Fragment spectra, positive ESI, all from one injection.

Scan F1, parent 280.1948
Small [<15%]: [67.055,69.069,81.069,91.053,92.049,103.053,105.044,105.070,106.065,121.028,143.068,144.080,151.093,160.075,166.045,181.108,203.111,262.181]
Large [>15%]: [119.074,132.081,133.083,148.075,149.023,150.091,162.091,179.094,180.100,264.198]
Ion formula probably C16H26NO3+. Confidence 0.59. It comes off at 2.2 min.
Peak formulas, by exact mass: 180.100 = C10H14NO2+; 179.094 = C10H13NO2+•; 162.091 = C10H12NO+; 150.091 = C9H12NO+; 149.023 = C8H5O3+; 148.075 = C9H10NO+; 144.080 = C10H10N+; 132.081 = C9H10N+; 121.028 = C7H5O2+; 106.065 = C7H8N+; 105.070 = C8H9+; 92.049 = C6H6N+; 91.053 = C7H7+; 81.069 = C6H9+; 69.069 = C5H9+; 67.055 = C5H7+

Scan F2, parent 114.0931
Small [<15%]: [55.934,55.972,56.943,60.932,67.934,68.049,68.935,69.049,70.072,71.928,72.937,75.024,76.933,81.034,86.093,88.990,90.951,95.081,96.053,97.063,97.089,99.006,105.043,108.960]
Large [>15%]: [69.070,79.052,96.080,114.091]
C6H12NO+; most likely C6H11NO as [M+H]+. No structure assigned. It comes off at 1.8 min.

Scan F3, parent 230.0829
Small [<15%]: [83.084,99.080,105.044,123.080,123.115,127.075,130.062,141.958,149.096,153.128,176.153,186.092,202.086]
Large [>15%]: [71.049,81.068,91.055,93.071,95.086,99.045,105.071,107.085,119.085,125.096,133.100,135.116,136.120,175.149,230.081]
Ion formula probably C13H12NO3+. This ion alone may not settle the call. It comes off at 2.5 min.

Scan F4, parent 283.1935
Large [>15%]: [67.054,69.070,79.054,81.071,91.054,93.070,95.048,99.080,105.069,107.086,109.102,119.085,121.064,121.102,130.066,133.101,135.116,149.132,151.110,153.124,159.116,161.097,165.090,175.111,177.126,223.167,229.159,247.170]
C16H27O4+; most likely C16H26O4 as [M+H]+. No structure assigned. Confidence 0.84. It comes off at 3.2 min.
Peak formulas, by exact mass: 247.170 = C16H23O2+; 229.159 = C16H21O+; 177.126 = C12H17O+; 165.090 = C10H13O2+; 149.132 = C11H17+; 135.116 = C10H15+; 121.064 = C8H9O+; 119.085 = C9H11+; 109.102 = C8H13+; 107.086 = C8H11+; 105.069 = C8H9+; 99.080 = C6H11O+; 95.048 = C6H7O+; 93.070 = C7H9+; 91.054 = C7H7+; 81.071 = C6H9+; 79.054 = C6H7+; 69.070 = C5H9+; 67.054 = C5H7+

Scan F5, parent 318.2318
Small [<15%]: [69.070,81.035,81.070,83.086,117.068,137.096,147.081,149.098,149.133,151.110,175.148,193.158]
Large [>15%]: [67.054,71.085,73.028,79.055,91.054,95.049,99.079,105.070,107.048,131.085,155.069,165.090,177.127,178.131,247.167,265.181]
C16H32NO5+; most likely C16H28O5 as [M+NH4]+. No structure assigned. Confidence 0.82. It comes off at 3.1 min.
Peak formulas, by exact mass: 247.167 = C16H23O2+; 193.158 = C13H21O+; 175.148 = C13H19+; 165.090 = C10H13O2+; 155.069 = C8H11O3+; 151.110 = C10H15O+; 149.133 = C11H17+; 147.081 = C10H11O+; 137.096 = C9H13O+; 131.085 = C10H11+; 107.048 = C7H7O+; 105.070 = C8H9+; 99.079 = C6H11O+; 95.049 = C6H7O+; 91.054 = C7H7+; 83.086 = C6H11+; 81.070 = C6H9+; 79.055 = C6H7+; 73.028 = C3H5O2+; 71.085 = C5H11+; 69.070 = C5H9+; 67.054 = C5H7+

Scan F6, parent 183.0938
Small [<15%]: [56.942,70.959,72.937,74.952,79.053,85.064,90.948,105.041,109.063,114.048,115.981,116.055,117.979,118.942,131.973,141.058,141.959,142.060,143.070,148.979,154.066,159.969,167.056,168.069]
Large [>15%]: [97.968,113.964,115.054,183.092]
Tentatively Harman, Cc1nccc2c1[nH]c1ccccc12 or a related isomer (C12H10N2, [M+H]+). It comes off at 2.3 min.

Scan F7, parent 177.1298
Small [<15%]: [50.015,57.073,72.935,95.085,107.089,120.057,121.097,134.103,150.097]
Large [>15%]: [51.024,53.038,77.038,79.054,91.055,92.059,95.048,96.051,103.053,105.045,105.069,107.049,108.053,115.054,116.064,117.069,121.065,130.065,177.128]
C12H17O+; most likely C12H16O as [M+H]+. No structure assigned. Confidence 0.78. It comes off at 3.1 min.
Peak formulas, by exact mass: 177.128 = precursor; 121.065 = C8H9O+; 120.057 = C8H8O+•; 117.069 = C9H9+; 115.054 = C9H7+; 107.049 = C7H7O+; 105.069 = C8H9+; 95.085 = C7H11+; 95.048 = C6H7O+; 91.055 = C7H7+; 79.054 = C6H7+; 77.038 = C6H5+; 53.038 = C4H5+

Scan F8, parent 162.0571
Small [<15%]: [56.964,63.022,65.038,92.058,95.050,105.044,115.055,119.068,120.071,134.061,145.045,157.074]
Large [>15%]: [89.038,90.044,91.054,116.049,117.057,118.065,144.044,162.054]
Tentatively Indole-3-carboxylic acid, O=C(O)c1c[nH]c2ccccc12 (C9H7NO2, [M+H]+). Class: Indoles and derivatives. Confidence 0.57. It comes off at 2.8 min.
Peak formulas, by exact mass: 162.054 = precursor; 144.044 = C9H6NO+; 134.061 = C8H8NO+; 118.065 = C8H8N+; 117.057 = C8H7N+•; 116.049 = C8H6N+; 91.054 = C7H7+; 89.038 = C7H5+; 65.038 = C5H5+; 63.022 = C5H3+
Ranked candidates for C9H7NO2 [M+H]+: Indole-3-carboxylic acid, O=C(O)c1c[nH]c2ccccc12 (0.57); Indole-2-carboxylic acid, O=C(O)c1cc2ccccc2[nH]1 (0.03); other (0.40)

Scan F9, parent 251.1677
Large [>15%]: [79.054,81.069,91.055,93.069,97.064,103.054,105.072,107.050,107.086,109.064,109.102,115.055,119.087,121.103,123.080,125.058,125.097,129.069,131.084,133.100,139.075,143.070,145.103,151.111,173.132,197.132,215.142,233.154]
Ion formula C15H23O3+; adduct and structure open. Confidence 1.00. It comes off at 2.8 min.
Peak formulas, by exact mass: 233.154 = C15H21O2+; 215.142 = C15H19O+; 197.132 = C15H17+; 173.132 = C13H17+; 151.111 = C10H15O+; 143.070 = C7H11O3+; 139.075 = C8H11O2+; 131.084 = C10H11+; 129.069 = C10H9+; 123.080 = C8H11O+; 115.055 = C9H7+; 109.102 = C8H13+; 109.064 = C7H9O+; 107.086 = C8H11+; 103.054 = C8H7+; 97.064 = C6H9O+; 93.069 = C7H9+; 91.055 = C7H7+; 81.069 = C6H9+; 79.054 = C6H7+

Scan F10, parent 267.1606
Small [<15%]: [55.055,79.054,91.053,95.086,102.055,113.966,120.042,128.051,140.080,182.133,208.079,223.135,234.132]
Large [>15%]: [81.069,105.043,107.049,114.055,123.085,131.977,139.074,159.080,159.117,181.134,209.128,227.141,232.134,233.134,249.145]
Low-mass fragments fit 159.117 C12H15+, 107.049 C7H7O+, 95.086 C7H11+, 79.054 C6H7+, 55.055 C4H7+. It comes off at 1.8 min.

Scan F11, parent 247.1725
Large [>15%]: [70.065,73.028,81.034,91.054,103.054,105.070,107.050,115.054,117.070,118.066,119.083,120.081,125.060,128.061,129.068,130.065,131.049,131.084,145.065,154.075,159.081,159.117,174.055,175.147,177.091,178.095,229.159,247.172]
Precursor loses H2O to 229.159. Low-mass fragments fit 73.028 C3H5O2+. It comes off at 3.2 min.

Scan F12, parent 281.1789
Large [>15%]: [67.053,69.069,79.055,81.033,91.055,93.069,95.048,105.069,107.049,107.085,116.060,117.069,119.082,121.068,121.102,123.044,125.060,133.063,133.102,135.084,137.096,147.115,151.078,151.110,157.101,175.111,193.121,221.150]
Ion formula probably C16H25O4+. Confidence 0.60. It comes off at 2.8 min.
Peak formulas, by exact mass: 193.121 = C12H17O2+; 175.111 = C12H15O+; 147.115 = C11H15+; 137.096 = C9H13O+; 125.060 = C7H9O2+; 123.044 = C7H7O2+; 117.069 = C9H9+; 107.085 = C8H11+; 107.049 = C7H7O+; 105.069 = C8H9+; 95.048 = C6H7O+; 93.069 = C7H9+; 91.055 = C7H7+; 81.033 = C5H5O+; 79.055 = C6H7+; 69.069 = C5H9+; 67.053 = C5H7+

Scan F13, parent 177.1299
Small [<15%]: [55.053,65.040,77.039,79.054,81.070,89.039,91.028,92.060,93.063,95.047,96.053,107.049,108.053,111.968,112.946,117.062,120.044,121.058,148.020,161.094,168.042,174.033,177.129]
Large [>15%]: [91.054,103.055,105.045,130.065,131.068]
Ion formula probably C12H17O+. This scan alone may not settle the call. Some main peaks are unassigned, so the spectrum may be mixed. It comes off at 3.0 min.

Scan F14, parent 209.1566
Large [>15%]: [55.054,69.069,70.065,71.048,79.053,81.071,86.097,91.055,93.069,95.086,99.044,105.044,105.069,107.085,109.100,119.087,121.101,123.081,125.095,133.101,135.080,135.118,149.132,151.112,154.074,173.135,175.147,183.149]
No annotation. It comes off at 2.9 min.

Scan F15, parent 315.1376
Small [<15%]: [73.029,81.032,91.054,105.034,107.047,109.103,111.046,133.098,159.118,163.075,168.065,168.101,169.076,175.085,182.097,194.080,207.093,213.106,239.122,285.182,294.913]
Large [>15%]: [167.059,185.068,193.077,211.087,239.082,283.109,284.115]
Ion formula probably C17H19N2O4+. Confidence 0.57. It comes off at 2.4 min.
Peak formulas, by exact mass: 283.109 = C16H15N2O3+; 239.082 = C14H11N2O2+; 211.087 = C13H11N2O+; 194.080 = C10H12NO3+; 193.077 = C13H9N2+; 185.068 = C8H11NO4+•; 182.097 = C13H12N+; 169.076 = C11H9N2+; 168.101 = C9H14NO2+; 167.059 = C11H7N2+; 163.075 = C10H11O2+; 105.034 = C7H5O+; 91.054 = C7H7+; 73.029 = C3H5O2+

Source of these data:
Species: Stachybotrys
MS platform: Xevo G2 Q-Tof
Treatment: SAHA (HDAC inhibitor)
Dataset: Stachybotrys at
Tags: spirolactans
